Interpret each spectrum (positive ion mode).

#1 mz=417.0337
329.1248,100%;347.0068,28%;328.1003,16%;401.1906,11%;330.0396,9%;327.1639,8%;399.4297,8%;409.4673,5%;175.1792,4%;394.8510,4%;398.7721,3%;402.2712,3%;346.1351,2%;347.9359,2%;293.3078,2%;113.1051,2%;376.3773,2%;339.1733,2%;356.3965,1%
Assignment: Reads as inorganic or metal-containing ion. A better scan would help confirm this. Estimated probability 0.78. Retention 56.0 min.

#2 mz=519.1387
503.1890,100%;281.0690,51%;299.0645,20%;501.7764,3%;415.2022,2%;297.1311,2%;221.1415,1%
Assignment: Reads as siloxane background ion. A better scan would help confirm this. Estimated probability 0.93. Retention 56.0 min.

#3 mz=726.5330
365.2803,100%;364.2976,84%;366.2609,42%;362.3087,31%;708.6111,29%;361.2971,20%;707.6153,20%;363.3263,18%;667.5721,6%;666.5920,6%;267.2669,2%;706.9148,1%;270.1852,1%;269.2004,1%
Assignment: Best ion formula, uncertain: C41H75NO7P+. The selected precursor is its M+2 isotope peak. Estimated probability 0.59. Retention 56.3 min.

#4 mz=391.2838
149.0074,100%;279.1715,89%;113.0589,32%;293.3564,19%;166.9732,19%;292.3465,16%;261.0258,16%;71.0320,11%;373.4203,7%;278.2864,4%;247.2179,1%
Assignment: Best ion formula, uncertain: C24H39O4+. Some main peaks are unassigned, so the spectrum may be mixed. Retention 56.5 min.

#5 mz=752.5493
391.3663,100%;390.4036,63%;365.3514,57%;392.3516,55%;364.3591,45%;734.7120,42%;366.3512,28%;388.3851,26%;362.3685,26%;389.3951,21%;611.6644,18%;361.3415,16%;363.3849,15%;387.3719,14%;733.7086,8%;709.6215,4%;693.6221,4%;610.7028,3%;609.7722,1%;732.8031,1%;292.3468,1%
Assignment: Best ion formula, uncertain: C43H77NO7P+. The selected precursor is its M+2 isotope peak. Retention 56.6 min.

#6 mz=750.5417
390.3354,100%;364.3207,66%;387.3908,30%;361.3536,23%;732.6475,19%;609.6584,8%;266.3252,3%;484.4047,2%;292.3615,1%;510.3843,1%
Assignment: Ion formula C43H77NO7P+; adduct and structure open. Likely class: Glycerophospholipids. A better scan would help confirm this. Estimated probability 0.98. Retention 56.7 min.
Assigned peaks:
364.3207 C23H42NO2+
390.3354 C25H44NO2+

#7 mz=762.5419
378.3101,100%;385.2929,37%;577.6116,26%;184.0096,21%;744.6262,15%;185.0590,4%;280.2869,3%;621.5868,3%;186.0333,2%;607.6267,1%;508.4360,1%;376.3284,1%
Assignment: Best ion formula, uncertain: C44H77NO7P+. A better scan would help confirm this. Retention 56.9 min.

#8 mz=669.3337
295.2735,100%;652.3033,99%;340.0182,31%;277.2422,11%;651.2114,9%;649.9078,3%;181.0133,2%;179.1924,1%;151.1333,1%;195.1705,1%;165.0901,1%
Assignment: Formula candidates: C40H46FN2O6+ 0.09. Retention 56.9 min.

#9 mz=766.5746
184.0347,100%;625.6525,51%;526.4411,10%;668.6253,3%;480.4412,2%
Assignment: Best ion formula, uncertain: C44H81NO7P+. A better scan would help confirm this. Some main peaks are unassigned, so the spectrum may be mixed. Retention 56.9 min.

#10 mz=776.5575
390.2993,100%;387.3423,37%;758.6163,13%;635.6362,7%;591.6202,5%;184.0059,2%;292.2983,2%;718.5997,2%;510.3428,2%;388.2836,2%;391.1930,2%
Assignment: Ion formula C45H79NO7P+; adduct and structure open. Likely class: Glycerophospholipids. A better scan would help confirm this. Estimated probability 0.98. Retention 57.0 min.
Assigned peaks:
390.2993 C24H40NO3+

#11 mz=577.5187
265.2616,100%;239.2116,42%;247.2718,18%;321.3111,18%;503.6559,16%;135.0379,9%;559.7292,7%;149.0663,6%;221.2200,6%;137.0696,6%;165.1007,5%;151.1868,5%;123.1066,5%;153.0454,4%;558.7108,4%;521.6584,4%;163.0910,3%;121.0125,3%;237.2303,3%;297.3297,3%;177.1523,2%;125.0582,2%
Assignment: Ion formula C37H69O4+; adduct and structure open. A better scan would help confirm this. Retention 57.0 min.

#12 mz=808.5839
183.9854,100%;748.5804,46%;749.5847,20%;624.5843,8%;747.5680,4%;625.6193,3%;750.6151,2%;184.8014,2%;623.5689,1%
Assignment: Best ion formula, uncertain: C46H83NO8P+. A better scan would help confirm this. Some main peaks are unassigned, so the spectrum may be mixed. Retention 57.2 min.

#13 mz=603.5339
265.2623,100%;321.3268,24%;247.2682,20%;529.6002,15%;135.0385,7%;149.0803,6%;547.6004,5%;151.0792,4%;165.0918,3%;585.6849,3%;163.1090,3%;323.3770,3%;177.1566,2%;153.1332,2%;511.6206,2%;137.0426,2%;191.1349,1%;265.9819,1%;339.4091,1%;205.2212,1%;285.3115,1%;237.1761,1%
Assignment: Ion formula C39H71O4+; adduct and structure open. A better scan would help confirm this. Some main peaks are unassigned, so the spectrum may be mixed. Retention 57.4 min.

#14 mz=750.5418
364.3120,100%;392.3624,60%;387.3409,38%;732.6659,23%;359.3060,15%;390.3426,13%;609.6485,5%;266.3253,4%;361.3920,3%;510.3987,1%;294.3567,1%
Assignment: Ion formula C43H77NO7P+; adduct and structure open. A better scan would help confirm this. Estimated probability 0.98. Retention 57.7 min.

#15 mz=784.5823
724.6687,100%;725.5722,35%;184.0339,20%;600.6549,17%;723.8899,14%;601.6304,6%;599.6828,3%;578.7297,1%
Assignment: Best ion formula, uncertain: C44H83NO8P+. A better scan would help confirm this. Some main peaks are unassigned, so the spectrum may be mixed. Retention 58.0 min.

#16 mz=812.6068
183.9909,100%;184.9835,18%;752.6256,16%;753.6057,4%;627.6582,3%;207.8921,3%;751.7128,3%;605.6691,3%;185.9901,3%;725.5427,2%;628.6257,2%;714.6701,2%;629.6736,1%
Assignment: Best ion formula, uncertain: C46H85NO8P+. The selected precursor is its M+2 isotope peak. Estimated probability 0.66. Retention 58.1 min.

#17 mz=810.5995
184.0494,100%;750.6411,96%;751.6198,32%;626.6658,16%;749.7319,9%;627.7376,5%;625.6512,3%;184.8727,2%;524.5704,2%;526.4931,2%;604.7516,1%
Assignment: Best ion formula, uncertain: C46H85NO8P+. Some main peaks are unassigned, so the spectrum may be mixed. Retention 58.2 min.

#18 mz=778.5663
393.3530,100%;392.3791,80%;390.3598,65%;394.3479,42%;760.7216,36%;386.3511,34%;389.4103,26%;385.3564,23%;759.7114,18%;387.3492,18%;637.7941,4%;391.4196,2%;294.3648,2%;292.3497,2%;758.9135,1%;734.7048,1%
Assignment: Best ion formula, uncertain: C45H79NO7P+. The selected precursor is its M+2 isotope peak. Estimated probability 0.70. Retention 58.6 min.

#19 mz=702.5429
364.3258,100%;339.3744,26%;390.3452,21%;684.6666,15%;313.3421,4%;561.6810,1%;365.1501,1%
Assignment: Ion formula C39H77NO7P+; adduct and structure open. A better scan would help confirm this. Estimated probability 0.97. Retention 58.7 min.

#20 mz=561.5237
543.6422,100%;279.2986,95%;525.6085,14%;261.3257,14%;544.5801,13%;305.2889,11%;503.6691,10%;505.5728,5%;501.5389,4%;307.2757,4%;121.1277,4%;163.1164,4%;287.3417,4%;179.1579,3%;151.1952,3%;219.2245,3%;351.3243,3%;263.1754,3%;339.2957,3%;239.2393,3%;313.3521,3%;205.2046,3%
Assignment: Best ion formula, uncertain: C37H69O3+. A better scan would help confirm this. Some main peaks are unassigned, so the spectrum may be mixed. Retention 59.0 min.

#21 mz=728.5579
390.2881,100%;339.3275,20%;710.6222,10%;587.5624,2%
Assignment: A weak lead: PE 36:1, C41H80NO8P, [M+H-H2O]+. A better scan would help confirm this. Estimated probability 0.66. Retention 59.1 min.

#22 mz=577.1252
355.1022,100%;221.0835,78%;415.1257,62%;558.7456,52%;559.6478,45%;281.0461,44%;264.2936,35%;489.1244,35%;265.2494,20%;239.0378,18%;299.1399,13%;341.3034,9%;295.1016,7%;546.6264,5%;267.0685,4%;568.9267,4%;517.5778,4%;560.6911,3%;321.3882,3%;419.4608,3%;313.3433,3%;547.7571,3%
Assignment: Reads as siloxane background ion. A better scan would help confirm this. Estimated probability 0.93. Retention 59.1 min.

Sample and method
Organism: Homo sapiens
Instrument: LTQ Orbitrap Velos
Study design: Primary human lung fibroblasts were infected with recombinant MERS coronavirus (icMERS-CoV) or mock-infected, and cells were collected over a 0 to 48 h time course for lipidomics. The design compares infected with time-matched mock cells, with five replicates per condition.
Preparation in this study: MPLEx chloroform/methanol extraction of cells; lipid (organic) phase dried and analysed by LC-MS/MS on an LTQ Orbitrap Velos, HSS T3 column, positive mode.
Run details: treatment: mock infection (no virus); method: lipidomics LC-MS/MS, positive mode, HSS T3, LTQ Orbitrap Velos; material: primary lung fibroblasts; time: 24 h
Study: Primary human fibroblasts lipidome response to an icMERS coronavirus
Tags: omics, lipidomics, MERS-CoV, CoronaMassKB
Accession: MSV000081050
